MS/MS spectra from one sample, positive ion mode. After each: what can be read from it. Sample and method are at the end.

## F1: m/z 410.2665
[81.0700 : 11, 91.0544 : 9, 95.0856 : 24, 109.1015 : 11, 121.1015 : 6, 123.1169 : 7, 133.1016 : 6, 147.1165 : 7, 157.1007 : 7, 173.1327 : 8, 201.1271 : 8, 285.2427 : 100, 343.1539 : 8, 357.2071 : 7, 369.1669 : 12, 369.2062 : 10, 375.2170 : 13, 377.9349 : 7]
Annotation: By mass alone: 173.1327 C13H17+, 157.1007 C12H13+, 147.1165 C11H15+, 133.1016 C10H13+, 123.1169 C9H15+, 121.1015 C9H13+, 109.1015 C8H13+, 95.0856 C7H11+, 91.0544 C7H7+, 81.0700 C6H9+. Ranked ion formulas (unconfirmed): C19H41NO6P+ 0.32. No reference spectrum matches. Retention 572 s.

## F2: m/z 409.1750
[81.0698 : 6 = C6H9+, 91.0540 : 5 = C7H7+, 93.0697 : 7 = C7H9+, 95.0488 : 7 = C6H7O+, 95.0853 : 10 = C7H11+, 105.0696 : 6 = C8H9+, 107.0851 : 9 = C8H11+, 109.1013 : 6 = C8H13+, 113.0598 : 16 = C6H9O2+, 119.0852 : 10 = C9H11+, 121.1009 : 6 = C9H13+, 133.1010 : 7 = C10H13+, 135.1164 : 5 = C10H15+, 145.1008 : 5, 147.0796 : 4 = C10H11O+, 171.1157 : 4, 173.1319 : 5 = C13H17+, 409.1732 : 100 = C21H26N2NaO5+ (precursor)]
Annotation: Best ion formula, uncertain: C21H26N2NaO5+. This ion alone may not settle the call. Retention 576 s.

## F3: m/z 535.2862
[79.0544 : 16 = C6H7+, 81.0701 : 30 = C6H9+, 91.0542 : 14 = C7H7+, 93.0699 : 29 = C7H9+, 95.0856 : 26 = C7H11+, 98.9841 : 13, 107.0854 : 23 = C8H11+, 109.1012 : 20 = C8H13+, 121.1013 : 20 = C9H13+, 139.0155 : 100, 145.1009 : 13, 155.0702 : 73 = C8H11O3+, 156.0737 : 28, 163.1487 : 14 = C12H19+, 213.0524 : 17 = C11H10NaO3+, 335.2582 : 81 = C21H35O3+, 455.2568 : 14, 535.2888 : 81 = C27H44NaO9+ (precursor)]
Annotation: Best ion formula, uncertain: C27H44NaO9+. This ion alone may not settle the call. Retention 590 s.

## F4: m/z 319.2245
[81.0701 : 5 = C6H9+, 93.0700 : 5 = C7H9+, 95.0856 : 10 = C7H11+, 105.0705 : 5 = C8H9+, 107.0856 : 6 = C8H11+, 109.1013 : 7 = C8H13+, 119.0856 : 8 = C9H11+, 121.1011 : 5 = C9H13+, 135.0806 : 6 = C9H11O+, 145.1010 : 6, 157.1012 : 7 = C12H13+, 161.0958 : 5 = C11H13O+, 175.1118 : 5 = C12H15O+, 185.1322 : 5, 199.1480 : 4 = C15H19+, 301.1801 : 6, 301.2164 : 14, 319.2256 : 100 = C18H32NaO3+ (precursor)]
Annotation: Composition C18H32NaO3+; not identified further. This ion alone may not settle the call. Retention 617 s.

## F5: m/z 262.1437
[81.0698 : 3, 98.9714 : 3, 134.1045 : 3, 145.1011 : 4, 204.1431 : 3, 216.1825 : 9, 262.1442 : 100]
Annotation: Composition C15H20NO3+; not identified further. A better scan would help confirm this. Retention 629 s.

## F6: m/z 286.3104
[81.0699 : 3 = C6H9+, 83.0857 : 5 = C6H11+, 95.0856 : 6 = C7H11+, 97.1012 : 4 = C7H13+, 109.1013 : 21 = C8H13+, 111.1168 : 5 = C8H15+, 121.1014 : 3, 123.1169 : 16 = C9H15+, 127.1117 : 6 = C8H15O+, 135.1170 : 4, 137.1325 : 10 = C10H17+, 149.1327 : 5, 163.1481 : 5, 191.1795 : 6, 233.2263 : 6, 268.3002 : 7 = C18H38N+ (H2O lost), 269.2479 : 13, 286.3107 : 100 = C18H40NO+ (precursor)]
Annotation: Best ion formula, uncertain: C18H40NO+. Retention 632 s.

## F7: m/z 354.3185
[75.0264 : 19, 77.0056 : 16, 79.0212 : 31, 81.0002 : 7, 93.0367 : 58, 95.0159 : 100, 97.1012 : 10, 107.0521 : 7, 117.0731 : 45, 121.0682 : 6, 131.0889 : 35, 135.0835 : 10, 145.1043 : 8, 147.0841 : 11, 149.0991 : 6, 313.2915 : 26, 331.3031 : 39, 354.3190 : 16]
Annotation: By mass alone: 97.1012 C7H13+. Formula: undetermined. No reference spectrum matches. Retention 707 s.

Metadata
Source given for the study: environmental samples
Acquired on: Q Exactive
Preparation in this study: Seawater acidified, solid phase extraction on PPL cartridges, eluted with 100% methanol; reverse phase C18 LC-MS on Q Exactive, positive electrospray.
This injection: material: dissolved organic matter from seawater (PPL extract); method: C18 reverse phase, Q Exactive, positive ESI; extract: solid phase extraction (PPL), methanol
Study: Lab ETNP 2017 and 2018
